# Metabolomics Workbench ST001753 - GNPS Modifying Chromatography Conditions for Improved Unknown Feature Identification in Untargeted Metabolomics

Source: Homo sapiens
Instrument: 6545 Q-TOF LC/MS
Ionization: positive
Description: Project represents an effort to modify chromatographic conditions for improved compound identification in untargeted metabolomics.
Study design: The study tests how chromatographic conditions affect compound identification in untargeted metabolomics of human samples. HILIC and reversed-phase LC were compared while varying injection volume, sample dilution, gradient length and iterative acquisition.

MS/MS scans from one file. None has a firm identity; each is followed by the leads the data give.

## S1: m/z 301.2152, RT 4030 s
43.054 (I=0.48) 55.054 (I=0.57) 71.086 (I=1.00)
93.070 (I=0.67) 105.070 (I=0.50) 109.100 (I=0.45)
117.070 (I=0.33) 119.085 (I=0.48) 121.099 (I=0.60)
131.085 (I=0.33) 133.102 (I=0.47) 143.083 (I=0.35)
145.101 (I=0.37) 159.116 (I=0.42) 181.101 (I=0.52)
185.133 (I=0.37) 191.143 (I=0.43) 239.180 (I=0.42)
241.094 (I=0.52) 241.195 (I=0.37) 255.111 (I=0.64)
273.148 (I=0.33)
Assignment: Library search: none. No formula scored well. Losses from the precursor: C2H4O2 to 241.195. By mass alone: 159.116 C12H15+, 145.101 C11H13+, 133.102 C10H13+, 117.070 C9H9+, 105.070 C8H9+, 93.070 C7H9+, 71.086 C5H11+, 55.054 C4H7+, 43.054 C3H7+.

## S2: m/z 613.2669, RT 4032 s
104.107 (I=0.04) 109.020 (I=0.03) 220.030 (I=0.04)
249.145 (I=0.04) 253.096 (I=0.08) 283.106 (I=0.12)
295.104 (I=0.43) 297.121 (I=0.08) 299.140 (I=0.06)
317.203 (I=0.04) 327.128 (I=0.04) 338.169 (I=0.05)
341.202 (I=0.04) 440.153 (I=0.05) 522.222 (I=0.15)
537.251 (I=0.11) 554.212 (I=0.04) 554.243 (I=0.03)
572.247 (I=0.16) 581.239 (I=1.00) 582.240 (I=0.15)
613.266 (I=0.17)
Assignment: Ion C34H37N4O7+, likely [M+H]+ of C34H36N4O7; structure open.
Peak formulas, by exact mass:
- 104.107 C5H14NO+
- 253.096 C15H13N2O2+
- 283.106 C16H15N2O3+
- 295.104 C12H15N4O5+
- 297.121 C17H17N2O3+
- 299.140 C17H19N2O3+
- 317.203 C22H25N2+
- 338.169 C16H24N3O5+
- 522.222 C28H32N3O7+ (loss of C6H5N)
- 537.251 C32H33N4O4+ (loss of C2H4O3)
- 581.239 C33H33N4O6+ (loss of CH4O)
- 613.266 precursor

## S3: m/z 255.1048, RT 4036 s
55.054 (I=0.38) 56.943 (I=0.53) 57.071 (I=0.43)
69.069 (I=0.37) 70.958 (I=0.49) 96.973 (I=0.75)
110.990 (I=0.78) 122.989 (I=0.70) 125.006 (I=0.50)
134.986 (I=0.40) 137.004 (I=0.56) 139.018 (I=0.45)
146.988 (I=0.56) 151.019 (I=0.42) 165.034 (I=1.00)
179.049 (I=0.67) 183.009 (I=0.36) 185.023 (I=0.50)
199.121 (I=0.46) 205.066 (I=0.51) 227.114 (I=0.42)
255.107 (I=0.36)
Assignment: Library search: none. No formula scored well. By mass alone: 69.069 C5H9+, 57.071 C4H9+, 55.054 C4H7+.

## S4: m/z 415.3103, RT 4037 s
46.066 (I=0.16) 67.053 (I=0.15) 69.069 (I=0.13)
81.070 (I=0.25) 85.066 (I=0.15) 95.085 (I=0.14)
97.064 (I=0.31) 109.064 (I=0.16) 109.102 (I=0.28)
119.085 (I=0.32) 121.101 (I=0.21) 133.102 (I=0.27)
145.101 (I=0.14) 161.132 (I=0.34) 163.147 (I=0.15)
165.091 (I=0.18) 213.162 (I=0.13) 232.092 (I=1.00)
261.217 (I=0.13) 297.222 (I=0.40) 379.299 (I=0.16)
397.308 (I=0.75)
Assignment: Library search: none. No formula scored well. By mass alone: 161.132 C12H17+, 145.101 C11H13+, 133.102 C10H13+, 121.101 C9H13+, 119.085 C9H11+, 109.102 C8H13+, 81.070 C6H9+, 69.069 C5H9+, 46.066 C2H8N+.

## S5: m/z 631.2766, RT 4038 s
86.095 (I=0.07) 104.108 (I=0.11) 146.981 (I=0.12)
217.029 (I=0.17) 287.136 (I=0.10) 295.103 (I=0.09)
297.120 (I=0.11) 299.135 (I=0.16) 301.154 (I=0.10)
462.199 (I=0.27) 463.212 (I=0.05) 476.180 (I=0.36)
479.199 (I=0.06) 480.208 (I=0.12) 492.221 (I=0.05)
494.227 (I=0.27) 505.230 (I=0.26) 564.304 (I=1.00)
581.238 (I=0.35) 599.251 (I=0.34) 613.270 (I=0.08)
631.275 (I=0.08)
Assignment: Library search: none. No formula scored well. Losses from the precursor: CH4O to 599.251. By mass alone: 104.108 C5H14NO+, 86.095 C5H12N+.

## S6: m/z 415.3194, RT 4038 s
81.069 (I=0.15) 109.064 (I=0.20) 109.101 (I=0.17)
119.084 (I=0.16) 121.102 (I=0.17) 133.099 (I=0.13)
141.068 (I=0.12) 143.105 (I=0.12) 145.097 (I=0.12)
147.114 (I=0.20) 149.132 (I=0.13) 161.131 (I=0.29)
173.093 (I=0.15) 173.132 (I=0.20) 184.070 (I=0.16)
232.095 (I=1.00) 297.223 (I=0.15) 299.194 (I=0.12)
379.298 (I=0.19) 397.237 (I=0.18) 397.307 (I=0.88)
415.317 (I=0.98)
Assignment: Composition C27H43O3+; not identified further. Class: Steroids and steroid derivatives.
Peak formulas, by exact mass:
- 81.069 C6H9+
- 109.064 C7H9O+
- 109.101 C8H13+
- 119.084 C9H11+
- 121.102 C9H13+
- 143.105 C8H15O2+
- 149.132 C11H17+
- 161.131 C12H17+
- 173.132 C13H17+
- 297.223 C21H29O+
- 379.298 C27H39O+ (loss of 2 H2O)
- 397.307 C27H41O2+ (loss of H2O)
- 415.317 precursor

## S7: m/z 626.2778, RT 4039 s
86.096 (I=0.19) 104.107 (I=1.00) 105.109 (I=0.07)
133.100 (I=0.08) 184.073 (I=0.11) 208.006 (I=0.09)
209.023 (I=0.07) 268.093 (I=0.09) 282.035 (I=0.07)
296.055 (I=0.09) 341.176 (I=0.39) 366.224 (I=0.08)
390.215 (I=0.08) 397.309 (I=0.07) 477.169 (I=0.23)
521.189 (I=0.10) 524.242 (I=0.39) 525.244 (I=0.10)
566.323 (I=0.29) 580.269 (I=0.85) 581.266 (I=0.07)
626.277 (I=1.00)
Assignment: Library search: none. No formula scored well. By mass alone: 104.107 C5H14NO+, 86.096 C5H12N+. Commonly read as 104.107 (choline), though other structures fit.

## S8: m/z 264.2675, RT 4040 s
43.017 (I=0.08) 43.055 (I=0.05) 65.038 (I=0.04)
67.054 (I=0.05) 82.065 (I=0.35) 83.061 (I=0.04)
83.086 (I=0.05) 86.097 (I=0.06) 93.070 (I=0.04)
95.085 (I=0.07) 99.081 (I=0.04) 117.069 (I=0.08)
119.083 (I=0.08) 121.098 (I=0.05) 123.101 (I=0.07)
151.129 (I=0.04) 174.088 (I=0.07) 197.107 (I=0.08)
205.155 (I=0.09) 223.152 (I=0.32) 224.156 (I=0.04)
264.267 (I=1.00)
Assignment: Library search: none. No formula scored well. By mass alone: 93.070 C7H9+, 86.097 C5H12N+, 83.086 C6H11+, 82.065 C5H8N+, 67.054 C5H7+, 65.038 C5H5+, 43.055 C3H7+, 43.017 C2H3O+. Commonly read as 86.097 (leucine or isoleucine immonium), though other structures fit.

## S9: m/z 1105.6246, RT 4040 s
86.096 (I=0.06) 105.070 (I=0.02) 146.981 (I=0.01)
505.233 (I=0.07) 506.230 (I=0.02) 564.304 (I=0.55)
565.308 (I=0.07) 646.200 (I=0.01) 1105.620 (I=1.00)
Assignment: Tentative composition C56H96N2NaO14P2+.

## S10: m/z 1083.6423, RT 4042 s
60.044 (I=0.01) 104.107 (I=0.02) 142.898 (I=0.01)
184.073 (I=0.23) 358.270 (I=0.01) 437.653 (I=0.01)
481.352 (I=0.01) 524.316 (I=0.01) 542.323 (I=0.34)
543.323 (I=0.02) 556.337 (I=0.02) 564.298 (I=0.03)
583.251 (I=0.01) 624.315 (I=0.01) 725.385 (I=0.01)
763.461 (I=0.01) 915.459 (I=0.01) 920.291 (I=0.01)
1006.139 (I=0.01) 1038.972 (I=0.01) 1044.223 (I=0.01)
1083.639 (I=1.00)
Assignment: Tentative composition C56H97N2O14P2+.

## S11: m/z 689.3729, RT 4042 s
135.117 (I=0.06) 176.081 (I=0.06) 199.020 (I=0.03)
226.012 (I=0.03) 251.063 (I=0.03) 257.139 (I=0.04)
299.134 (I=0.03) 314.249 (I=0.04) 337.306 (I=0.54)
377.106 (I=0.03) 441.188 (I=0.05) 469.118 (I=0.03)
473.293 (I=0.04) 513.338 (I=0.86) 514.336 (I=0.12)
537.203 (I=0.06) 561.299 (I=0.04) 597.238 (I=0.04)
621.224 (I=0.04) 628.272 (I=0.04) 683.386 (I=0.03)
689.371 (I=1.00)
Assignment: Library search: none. No formula scored well. Losses from the precursor: C6H8O6 to 513.338. By mass alone: 135.117 C10H15+.

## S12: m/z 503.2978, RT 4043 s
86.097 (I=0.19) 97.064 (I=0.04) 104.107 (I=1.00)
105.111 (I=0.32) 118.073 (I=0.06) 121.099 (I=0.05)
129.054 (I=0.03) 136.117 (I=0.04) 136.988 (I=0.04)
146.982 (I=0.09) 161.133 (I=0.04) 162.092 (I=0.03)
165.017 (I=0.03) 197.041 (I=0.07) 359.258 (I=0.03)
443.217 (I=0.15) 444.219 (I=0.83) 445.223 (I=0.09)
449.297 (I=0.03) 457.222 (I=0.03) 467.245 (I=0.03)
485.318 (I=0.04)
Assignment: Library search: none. No formula scored well. By mass alone: 104.107 C5H14NO+, 86.097 C5H12N+. Commonly read as 104.107 (choline), though other structures fit.

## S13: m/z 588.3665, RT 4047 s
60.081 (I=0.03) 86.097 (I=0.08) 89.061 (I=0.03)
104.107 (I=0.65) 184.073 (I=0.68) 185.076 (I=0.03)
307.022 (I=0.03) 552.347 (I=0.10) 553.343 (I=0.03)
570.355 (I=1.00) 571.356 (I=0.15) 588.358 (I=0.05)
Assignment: Ion C30H55NO8P+, likely [M+H]+ of C30H54NO8P; structure open. Class: Glycerophospholipids.
Peak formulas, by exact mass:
- 86.097 C5H12N+
- 104.107 C5H14NO+
- 184.073 C5H15NO4P+
- 552.347 C30H51NO6P+ (loss of 2 H2O)
- 570.355 C30H53NO7P+ (loss of H2O)
- 588.358 precursor

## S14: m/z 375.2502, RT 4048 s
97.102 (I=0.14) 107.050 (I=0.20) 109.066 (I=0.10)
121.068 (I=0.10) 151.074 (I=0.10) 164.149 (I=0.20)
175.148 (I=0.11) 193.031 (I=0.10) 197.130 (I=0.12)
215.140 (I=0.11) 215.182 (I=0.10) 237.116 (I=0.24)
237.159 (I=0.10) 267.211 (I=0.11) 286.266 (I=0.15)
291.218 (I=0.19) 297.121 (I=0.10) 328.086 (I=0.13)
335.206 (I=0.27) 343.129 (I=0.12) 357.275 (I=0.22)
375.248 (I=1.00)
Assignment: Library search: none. No formula scored well. By mass alone: 97.102 C7H13+.

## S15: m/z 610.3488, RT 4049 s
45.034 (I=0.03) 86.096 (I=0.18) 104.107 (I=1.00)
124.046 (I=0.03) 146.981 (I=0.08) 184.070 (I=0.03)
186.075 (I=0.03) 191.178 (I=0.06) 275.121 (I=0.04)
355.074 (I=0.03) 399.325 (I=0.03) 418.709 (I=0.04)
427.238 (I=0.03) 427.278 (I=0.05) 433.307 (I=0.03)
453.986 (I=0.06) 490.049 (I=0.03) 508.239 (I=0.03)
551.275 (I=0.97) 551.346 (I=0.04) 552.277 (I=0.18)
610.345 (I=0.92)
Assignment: Likely the lipid PC 22:3 (C30H54NO8P, [M+Na]+).
Peak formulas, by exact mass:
- 86.096 C5H12N+
- 104.107 C5H14NO+
- 146.981 C2H5NaO4P+
- 551.275 C27H45NaO8P+ (loss of C3H9N)
- 551.346 C29H53NaO6P+ (loss of CHNO2)
- 610.345 precursor

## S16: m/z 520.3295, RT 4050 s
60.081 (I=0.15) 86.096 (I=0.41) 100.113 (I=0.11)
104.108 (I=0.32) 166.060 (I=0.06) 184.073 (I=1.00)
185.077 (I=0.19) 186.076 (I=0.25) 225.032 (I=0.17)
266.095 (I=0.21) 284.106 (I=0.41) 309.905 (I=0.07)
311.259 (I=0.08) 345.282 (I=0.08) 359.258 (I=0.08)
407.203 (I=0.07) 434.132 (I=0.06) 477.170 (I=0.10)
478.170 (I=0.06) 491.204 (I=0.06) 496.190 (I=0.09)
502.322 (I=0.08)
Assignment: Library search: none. No formula scored well. By mass alone: 104.108 C5H14NO+, 100.113 C6H14N+, 86.096 C5H12N+, 60.081 C3H10N+. Commonly read as 104.108 (choline), though other structures fit.

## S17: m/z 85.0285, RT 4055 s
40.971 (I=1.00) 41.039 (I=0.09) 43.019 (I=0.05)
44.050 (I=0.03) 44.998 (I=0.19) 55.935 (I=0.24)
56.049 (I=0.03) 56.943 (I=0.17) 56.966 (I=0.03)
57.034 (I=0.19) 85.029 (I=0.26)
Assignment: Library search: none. No formula scored well. Losses from the precursor: CO to 57.034. By mass alone: 57.034 C3H5O+, 41.039 C3H5+.

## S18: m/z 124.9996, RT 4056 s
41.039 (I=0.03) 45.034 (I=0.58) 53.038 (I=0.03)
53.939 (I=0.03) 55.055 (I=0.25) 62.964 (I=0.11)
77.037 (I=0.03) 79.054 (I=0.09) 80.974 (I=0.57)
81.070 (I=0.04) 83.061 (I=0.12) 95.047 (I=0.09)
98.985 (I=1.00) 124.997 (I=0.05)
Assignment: Ion C2H6O4P+, likely [M+H]+ of C2H5O4P; structure open.
Candidates, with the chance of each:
- O=P1(O)OCCO1 as [M+H]+ (39%)
- 2-Hydroxyethyl phosphate, O=P(O)(O)OCCO as [M+H-H2O]+ (8%)
- other (53%)
Peak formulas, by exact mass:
- 45.034 C2H5O+ (loss of HPO3)
- 80.974 H2O3P+ (loss of C2H4O)
- 98.985 H4O4P+ (loss of C2H2)

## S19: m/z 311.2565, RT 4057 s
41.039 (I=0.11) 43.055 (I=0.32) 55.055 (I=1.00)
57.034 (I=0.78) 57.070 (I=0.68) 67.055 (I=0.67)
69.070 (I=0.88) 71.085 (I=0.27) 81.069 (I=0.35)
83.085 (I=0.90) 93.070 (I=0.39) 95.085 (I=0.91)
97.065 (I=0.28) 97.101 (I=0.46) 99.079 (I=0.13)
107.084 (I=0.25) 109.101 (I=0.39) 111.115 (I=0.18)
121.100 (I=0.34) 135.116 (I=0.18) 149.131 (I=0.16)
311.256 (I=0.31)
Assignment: Tentatively the lipid MG 16:1 (C19H36O4, [M+H-H2O]+).
Peak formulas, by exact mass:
- 41.039 C3H5+
- 43.055 C3H7+
- 55.055 C4H7+
- 57.034 C3H5O+
- 57.070 C4H9+
- 67.055 C5H7+
- 69.070 C5H9+
- 71.085 C5H11+
- 81.069 C6H9+
- 83.085 C6H11+
- 93.070 C7H9+
- 95.085 C7H11+
- 97.065 C6H9O+
- 97.101 C7H13+
- 99.079 C6H11O+
- 109.101 C8H13+
- 121.100 C9H13+
- 135.116 C10H15+
- 311.256 precursor

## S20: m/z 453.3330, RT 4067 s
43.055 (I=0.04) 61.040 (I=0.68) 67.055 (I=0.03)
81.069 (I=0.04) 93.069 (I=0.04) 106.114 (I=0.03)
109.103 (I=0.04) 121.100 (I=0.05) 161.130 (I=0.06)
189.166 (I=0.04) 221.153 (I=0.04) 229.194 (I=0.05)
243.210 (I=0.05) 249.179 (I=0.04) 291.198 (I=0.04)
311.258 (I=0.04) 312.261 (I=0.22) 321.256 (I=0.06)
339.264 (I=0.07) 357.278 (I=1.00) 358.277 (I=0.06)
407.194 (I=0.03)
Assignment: Tentative composition C25H45N2O5+.
Candidates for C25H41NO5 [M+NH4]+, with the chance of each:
- CC(CCC(=O)O)C1CCC2C3C(O)CC4CC(OC(N)=O)CCC4(C)C3CCC12C (in silico) (16%)
- other (84%)
Peak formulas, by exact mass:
- 81.069 C6H9+
- 93.069 C7H9+
- 121.100 C9H13+
- 221.153 C14H21O2+
- 229.194 C17H25+
- 243.210 C18H27+
- 321.256 C24H33+
- 339.264 C19H35N2O3+
- 357.278 C24H37O2+ (loss of CH8N2O3)

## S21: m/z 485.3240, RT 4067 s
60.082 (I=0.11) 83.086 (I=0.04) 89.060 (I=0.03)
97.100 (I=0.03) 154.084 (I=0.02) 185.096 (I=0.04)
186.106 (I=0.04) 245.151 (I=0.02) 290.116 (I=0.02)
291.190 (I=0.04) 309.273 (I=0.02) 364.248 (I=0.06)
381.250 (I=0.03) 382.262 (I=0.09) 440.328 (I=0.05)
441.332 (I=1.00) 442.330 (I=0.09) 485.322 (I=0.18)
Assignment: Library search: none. No formula scored well. Losses from the precursor: CO2 to 441.332. By mass alone: 60.082 C3H10N+.

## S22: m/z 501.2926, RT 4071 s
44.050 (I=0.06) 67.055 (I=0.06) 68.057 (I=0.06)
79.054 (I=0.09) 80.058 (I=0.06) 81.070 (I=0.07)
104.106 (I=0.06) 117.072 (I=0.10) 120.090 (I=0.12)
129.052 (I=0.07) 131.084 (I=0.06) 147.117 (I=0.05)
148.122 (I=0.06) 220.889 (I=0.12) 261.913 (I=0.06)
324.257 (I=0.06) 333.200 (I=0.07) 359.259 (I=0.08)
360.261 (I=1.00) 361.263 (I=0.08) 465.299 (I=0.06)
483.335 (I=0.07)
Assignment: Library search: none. No formula scored well. By mass alone: 147.117 C11H15+, 104.106 C5H14NO+, 81.070 C6H9+, 79.054 C6H7+, 67.055 C5H7+, 44.050 C2H6N+.
